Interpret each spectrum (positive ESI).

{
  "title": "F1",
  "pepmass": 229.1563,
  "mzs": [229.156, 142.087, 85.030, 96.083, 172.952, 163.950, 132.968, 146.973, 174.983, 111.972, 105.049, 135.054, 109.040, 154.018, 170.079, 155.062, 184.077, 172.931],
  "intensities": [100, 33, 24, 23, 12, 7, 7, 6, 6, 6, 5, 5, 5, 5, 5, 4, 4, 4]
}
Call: Likely formula C11H20N2O3 ([M+H]+, ion C11H21N2O3+). A better scan would help confirm this. (p = 0.79). tR 1.1 min.
Peaks:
85.030 C4H5O2+ (C7H16N2O lost)
96.083 C6H10N+ (C5H11NO3 lost)
109.040 C5H5N2O+ (C6H16O2 lost)
142.087 C7H12NO2+ (C4H9NO lost)
229.156 C11H21N2O3+ (precursor)

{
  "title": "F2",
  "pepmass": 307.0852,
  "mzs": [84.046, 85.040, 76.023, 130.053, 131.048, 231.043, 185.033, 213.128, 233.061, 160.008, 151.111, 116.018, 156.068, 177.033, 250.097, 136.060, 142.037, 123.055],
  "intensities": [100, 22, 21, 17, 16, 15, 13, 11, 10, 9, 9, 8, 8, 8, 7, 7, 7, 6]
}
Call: By mass alone: 85.040 C3H5N2O+, 84.046 C4H6NO+. No confident formula. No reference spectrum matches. tR 1.1 min.

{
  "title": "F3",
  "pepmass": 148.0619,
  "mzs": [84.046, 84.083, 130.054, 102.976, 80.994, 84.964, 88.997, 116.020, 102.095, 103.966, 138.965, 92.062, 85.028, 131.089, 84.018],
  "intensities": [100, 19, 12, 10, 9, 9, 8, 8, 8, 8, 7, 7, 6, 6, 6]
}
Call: [M+H]+ of C5H9NO4, probably glutamic acid, NC(CCC(=O)O)C(=O)O. A better scan would help confirm this. (p = 0.86). tR 1.1 min.
Ranked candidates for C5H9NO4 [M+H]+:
86% glutamic acid, NC(CCC(=O)O)C(=O)O
14% not listed
Peaks:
84.046 C4H6NO+ (CH2O2 + H2O lost)
85.028 C4H5O2+ (CH5NO2 lost)

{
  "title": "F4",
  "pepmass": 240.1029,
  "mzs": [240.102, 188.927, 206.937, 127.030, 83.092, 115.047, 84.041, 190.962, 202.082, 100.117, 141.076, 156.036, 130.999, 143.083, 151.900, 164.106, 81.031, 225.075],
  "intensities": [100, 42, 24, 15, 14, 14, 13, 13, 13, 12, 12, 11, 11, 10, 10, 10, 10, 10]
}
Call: Best ion formula, uncertain: C15H14NO2+. A better scan would help confirm this. Some main peaks are unassigned, so the spectrum may be mixed. tR 1.2 min.

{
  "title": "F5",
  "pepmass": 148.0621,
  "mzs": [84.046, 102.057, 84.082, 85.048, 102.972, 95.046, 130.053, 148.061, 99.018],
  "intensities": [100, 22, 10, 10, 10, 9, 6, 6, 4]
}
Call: Best ion formula, uncertain: C5H10NO4+. A better scan would help confirm this. (p = 0.59). tR 1.2 min.
Ranked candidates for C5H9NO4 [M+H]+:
36% glutamic acid, NC(CCC(=O)O)C(=O)O
64% not listed
Peaks:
84.046 C4H6NO+ (CH2O2 + H2O lost)
102.057 C4H8NO2+ (CH2O2 lost)
148.061 C5H10NO4+ (precursor)

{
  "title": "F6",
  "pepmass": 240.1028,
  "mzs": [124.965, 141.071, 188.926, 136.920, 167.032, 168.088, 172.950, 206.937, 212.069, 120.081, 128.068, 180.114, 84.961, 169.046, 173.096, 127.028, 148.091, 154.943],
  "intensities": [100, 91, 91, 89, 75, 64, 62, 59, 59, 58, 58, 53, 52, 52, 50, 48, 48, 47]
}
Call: Best ion formula, uncertain: C15H14NO2+. A better scan would help confirm this. Some main peaks are unassigned, so the spectrum may be mixed. tR 1.3 min.

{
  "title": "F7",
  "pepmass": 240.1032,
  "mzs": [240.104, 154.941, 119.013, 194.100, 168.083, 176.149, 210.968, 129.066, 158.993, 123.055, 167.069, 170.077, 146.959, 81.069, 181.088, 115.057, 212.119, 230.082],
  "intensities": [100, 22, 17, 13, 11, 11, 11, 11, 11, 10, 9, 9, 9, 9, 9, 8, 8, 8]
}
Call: Best ion formula, uncertain: C15H14NO2+. A better scan would help confirm this. tR 1.3 min.

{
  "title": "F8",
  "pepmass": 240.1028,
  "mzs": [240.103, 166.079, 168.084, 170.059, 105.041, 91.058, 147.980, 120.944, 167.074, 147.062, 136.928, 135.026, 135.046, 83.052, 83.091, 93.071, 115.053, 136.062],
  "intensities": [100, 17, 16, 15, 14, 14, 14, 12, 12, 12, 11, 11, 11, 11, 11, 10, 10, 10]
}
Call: Best ion formula, uncertain: C15H14NO2+. A better scan would help confirm this. tR 1.4 min.

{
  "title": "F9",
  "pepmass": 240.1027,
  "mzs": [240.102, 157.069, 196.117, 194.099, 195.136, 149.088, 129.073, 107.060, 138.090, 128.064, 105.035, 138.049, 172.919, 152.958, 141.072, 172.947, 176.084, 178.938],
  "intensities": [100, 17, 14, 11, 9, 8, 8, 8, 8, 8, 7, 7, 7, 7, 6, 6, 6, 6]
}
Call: Best ion formula, uncertain: C15H14NO2+. A better scan would help confirm this. tR 1.4 min.

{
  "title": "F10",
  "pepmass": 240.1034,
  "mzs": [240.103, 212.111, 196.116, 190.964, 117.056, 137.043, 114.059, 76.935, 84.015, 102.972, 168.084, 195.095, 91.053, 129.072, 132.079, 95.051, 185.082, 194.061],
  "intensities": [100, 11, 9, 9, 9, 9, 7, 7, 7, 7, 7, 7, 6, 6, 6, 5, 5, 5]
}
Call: Neutral losses: CO to 212.111, CO2 to 196.116, C2H6O to 194.061. No confident formula. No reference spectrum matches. tR 1.4 min.

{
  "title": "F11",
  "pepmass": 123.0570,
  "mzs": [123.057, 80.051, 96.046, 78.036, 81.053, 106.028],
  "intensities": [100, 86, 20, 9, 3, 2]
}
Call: [M+H]+ of C6H6N2O, probably Nicotinamide, NC(=O)c1cccnc1. Likely class: Pyridines and derivatives. A better scan would help confirm this. (p = 0.80). tR 1.5 min.
Ranked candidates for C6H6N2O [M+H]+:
80% Nicotinamide, NC(=O)c1cccnc1
20% not listed
Peaks:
78.036 C5H4N+ (CH3NO lost)
80.051 C5H6N+ (HNCO lost)
96.046 C5H6NO+ (HCN lost)
123.057 C6H7N2O+ (precursor)

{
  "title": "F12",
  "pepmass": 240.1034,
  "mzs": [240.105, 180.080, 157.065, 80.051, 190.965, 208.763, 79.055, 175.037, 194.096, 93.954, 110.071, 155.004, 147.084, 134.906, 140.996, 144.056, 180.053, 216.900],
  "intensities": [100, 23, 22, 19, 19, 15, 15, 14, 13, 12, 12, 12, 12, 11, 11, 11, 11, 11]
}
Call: Best ion formula, uncertain: C15H14NO2+. A better scan would help confirm this. tR 1.5 min.

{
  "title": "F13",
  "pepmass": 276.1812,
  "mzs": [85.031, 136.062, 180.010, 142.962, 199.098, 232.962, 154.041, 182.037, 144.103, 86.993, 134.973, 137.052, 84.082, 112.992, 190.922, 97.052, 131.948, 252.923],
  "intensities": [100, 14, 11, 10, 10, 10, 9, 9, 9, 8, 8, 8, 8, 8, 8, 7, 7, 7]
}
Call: Likely formula C13H25NO5 ([M+H]+, ion C13H26NO5+). A better scan would help confirm this. (p = 0.74). tR 1.6 min.
Peaks:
84.082 C5H10N+ (C8H16O5 lost)
85.031 C4H5O2+ (C9H21NO3 lost)
136.062 C4H10NO4+ (C9H16O lost)
144.103 C7H14NO2+ (C6H12O3 lost)
199.098 C10H15O4+ (C3H11NO lost)

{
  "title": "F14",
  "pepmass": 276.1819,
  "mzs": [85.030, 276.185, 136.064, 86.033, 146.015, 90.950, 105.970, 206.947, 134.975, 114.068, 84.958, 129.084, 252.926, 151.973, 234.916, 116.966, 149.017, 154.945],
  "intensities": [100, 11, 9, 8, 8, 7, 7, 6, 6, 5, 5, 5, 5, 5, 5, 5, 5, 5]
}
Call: Best ion formula, uncertain: C13H26NO5+. A better scan would help confirm this. (p = 0.74). tR 1.7 min.
Peaks:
85.030 C4H5O2+ (C9H21NO3 lost)
276.185 C13H26NO5+ (precursor)

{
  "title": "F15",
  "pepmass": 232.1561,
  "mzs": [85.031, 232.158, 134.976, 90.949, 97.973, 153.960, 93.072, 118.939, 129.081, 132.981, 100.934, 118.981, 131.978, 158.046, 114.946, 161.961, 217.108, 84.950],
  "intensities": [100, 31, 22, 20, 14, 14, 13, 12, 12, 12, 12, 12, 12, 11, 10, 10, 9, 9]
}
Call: The ion is C11H22NO4+. A better scan would help confirm this. Some main peaks are unassigned, so the spectrum may be mixed. tR 1.7 min.

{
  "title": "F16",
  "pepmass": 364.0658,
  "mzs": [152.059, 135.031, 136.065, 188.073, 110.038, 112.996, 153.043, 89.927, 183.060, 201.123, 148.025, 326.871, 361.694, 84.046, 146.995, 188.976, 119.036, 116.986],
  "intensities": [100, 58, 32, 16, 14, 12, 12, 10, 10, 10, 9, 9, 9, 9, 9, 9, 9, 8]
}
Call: Best ion formula, uncertain: C10H15N5O8P+. (p = 0.66). tR 1.8 min.
Peaks:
84.046 C4H6NO+

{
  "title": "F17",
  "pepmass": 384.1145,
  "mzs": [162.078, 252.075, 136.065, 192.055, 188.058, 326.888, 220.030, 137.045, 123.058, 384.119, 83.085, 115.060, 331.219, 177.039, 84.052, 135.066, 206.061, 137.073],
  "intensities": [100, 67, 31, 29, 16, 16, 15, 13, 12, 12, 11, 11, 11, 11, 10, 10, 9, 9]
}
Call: Tentatively S-N6-succinyladenosine, O=C(O)CC(Nc1ncnc2c1ncn2C1OC(CO)C(O)C1O)C(=O)O (C14H17N5O8, [M+H]+). Likely class: Purine nucleosides. (p = 0.51). tR 2.0 min.
Ranked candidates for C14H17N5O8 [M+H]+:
51% S-N6-succinyladenosine, O=C(O)CC(Nc1ncnc2c1ncn2C1OC(CO)C(O)C1O)C(=O)O
49% not listed
Peaks:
83.085 C6H11+
137.045 C4H9O5+
137.073 C7H9N2O+
252.075 C9H10N5O4+ (C5H8O4 lost)
384.119 C14H18N5O8+ (precursor)

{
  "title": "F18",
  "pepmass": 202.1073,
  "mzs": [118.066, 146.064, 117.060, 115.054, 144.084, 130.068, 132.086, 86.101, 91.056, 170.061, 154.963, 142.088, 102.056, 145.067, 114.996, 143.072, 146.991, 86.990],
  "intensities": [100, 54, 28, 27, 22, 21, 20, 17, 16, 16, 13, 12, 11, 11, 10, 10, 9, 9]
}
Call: Best ion formula, uncertain: C9H16NO4+. This ion alone may not settle the call. tR 2.0 min.

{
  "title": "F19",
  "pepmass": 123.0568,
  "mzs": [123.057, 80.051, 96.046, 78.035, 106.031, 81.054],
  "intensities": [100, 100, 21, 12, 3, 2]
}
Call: [M+H]+ of C6H6N2O, probably Nicotinamide, NC(=O)c1cccnc1. Likely class: Pyridines and derivatives. A better scan would help confirm this. (p = 0.77). tR 2.1 min.
Ranked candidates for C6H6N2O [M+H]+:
77% Nicotinamide, NC(=O)c1cccnc1
23% not listed
Peaks:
78.035 C5H4N+ (CH3NO lost)
80.051 C5H6N+ (HNCO lost)
96.046 C5H6NO+ (HCN lost)
123.057 C6H7N2O+ (precursor)

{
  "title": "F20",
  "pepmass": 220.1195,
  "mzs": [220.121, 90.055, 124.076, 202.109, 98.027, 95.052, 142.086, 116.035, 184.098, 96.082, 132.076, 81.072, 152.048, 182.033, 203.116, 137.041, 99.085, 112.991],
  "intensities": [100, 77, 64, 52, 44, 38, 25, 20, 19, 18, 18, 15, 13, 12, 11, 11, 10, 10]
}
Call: Tentatively pantothenic acid, CC(C)(CO)C(O)C(=O)NCCC(=O)O (C9H17NO5, [M+H]+). (p = 0.56). tR 2.1 min.
Ranked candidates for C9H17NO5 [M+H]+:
56% pantothenic acid, CC(C)(CO)C(O)C(=O)NCCC(=O)O
3% 2-[(2,4-dihydroxy-3,3-dimethylbutanoyl)amino]propanoic acid, CC(NC(=O)C(O)C(C)(C)CO)C(=O)O
41% not listed
Peaks:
81.072 C6H9+ (C3H9NO5 lost)
90.055 C3H8NO2+ (C6H10O3 lost)
95.052 C6H7O+ (C3H11NO4 lost)
96.082 C6H10N+ (C3H8O5 lost)
116.035 C4H6NO3+ (C5H12O2 lost)
124.076 C7H10NO+ (C2H8O4 lost)
142.086 C7H12NO2+ (C2H6O3 lost)
184.098 C9H14NO3+ (2 H2O lost)
202.109 C9H16NO4+ (H2O lost)
220.121 C9H18NO5+ (precursor)

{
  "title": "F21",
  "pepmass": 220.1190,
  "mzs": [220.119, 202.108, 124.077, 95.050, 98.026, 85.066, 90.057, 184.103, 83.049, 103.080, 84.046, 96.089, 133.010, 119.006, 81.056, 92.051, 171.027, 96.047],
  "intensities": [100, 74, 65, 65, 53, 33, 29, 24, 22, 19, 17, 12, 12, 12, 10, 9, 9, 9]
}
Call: [M+H]+ of C9H17NO5, probably pantothenic acid, CC(C)(CO)C(O)C(=O)NCCC(=O)O. (p = 0.80). tR 2.1 min.
Ranked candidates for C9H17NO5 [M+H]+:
80% pantothenic acid, CC(C)(CO)C(O)C(=O)NCCC(=O)O
20% not listed
Peaks:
83.049 C5H7O+ (C4H11NO4 lost)
84.046 C4H6NO+ (C5H12O4 lost)
85.066 C5H9O+ (C4H9NO4 lost)
90.057 C3H8NO2+ (C6H10O3 lost)
92.051 C6H6N+ (C3H12O5 lost)
95.050 C6H7O+ (C3H11NO4 lost)
96.047 C5H6NO+ (C4H12O4 lost)
98.026 C4H4NO2+ (C5H14O3 lost)
124.077 C7H10NO+ (C2H8O4 lost)
202.108 C9H16NO4+ (H2O lost)
220.119 C9H18NO5+ (precursor)

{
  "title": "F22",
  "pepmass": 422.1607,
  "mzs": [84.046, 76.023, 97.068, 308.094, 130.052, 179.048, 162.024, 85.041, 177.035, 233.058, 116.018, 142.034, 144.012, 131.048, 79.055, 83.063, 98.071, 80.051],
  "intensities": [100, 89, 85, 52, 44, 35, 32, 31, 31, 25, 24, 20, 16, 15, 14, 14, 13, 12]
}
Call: Likely formula C16H27N3O8S ([M+H]+, ion C16H28N3O8S+). Likely class: Carboxylic acids and derivatives. (p = 0.76). tR 2.2 min.
Peaks:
76.023 C2H6NS+
79.055 C6H7+
80.051 C5H6N+
84.046 C4H6NO+
85.041 C3H5N2O+
116.018 C4H6NOS+
130.052 C5H8NO3+
131.048 C4H7N2O3+
144.012 C5H6NO2S+
162.024 C5H8NO3S+
233.058 C8H13N2O4S+ (C8H15NO4 lost)

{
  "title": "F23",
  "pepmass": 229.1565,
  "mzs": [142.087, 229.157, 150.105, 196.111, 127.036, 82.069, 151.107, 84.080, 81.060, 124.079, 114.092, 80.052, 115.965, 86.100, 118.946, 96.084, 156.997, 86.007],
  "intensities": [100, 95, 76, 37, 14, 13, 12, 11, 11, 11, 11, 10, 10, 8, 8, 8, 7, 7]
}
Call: Best ion formula, uncertain: C11H21N2O3+. A better scan would help confirm this. (p = 0.77). tR 2.2 min.
Peaks:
80.052 C5H6N+ (C6H15NO3 lost)
84.080 C5H10N+ (C6H11NO3 lost)
114.092 C6H12NO+ (C5H9NO2 lost)
142.087 C7H12NO2+ (C4H9NO lost)
229.157 C11H21N2O3+ (precursor)

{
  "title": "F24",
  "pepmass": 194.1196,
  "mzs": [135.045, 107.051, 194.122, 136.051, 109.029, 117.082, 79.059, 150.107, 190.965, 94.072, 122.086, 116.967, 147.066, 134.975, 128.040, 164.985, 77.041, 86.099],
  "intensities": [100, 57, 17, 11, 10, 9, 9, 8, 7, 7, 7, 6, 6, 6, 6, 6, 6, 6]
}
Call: The ion is C11H16NO2+. A better scan would help confirm this. (p = 0.98). tR 2.2 min.
Peaks:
107.051 C7H7O+ (C4H9NO lost)
109.029 C6H5O2+ (C5H11N lost)
135.045 C8H7O2+ (C3H9N lost)

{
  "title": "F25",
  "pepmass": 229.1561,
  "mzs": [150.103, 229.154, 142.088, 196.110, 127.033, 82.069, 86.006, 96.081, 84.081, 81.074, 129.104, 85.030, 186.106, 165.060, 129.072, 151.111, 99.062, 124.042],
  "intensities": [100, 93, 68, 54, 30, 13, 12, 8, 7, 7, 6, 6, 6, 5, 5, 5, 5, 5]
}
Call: Best ion formula, uncertain: C11H21N2O3+. A better scan would help confirm this. (p = 0.74). tR 2.2 min.
Peaks:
84.081 C5H10N+ (C6H11NO3 lost)
85.030 C4H5O2+ (C7H16N2O lost)
96.081 C6H10N+ (C5H11NO3 lost)
124.042 C6H6NO2+ (C5H15NO lost)
129.072 C10H9+ (CH12N2O3 lost)
129.104 C6H13N2O+ (C5H8O2 lost)
142.088 C7H12NO2+ (C4H9NO lost)
229.154 C11H21N2O3+ (precursor)

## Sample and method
Organism or sample type: Mus musculus
MS platform: maXis
Study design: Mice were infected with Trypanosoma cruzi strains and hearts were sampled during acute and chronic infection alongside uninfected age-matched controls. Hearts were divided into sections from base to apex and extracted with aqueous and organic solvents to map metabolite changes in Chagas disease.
Health: uninfected control
Material: heart tissue
Dataset: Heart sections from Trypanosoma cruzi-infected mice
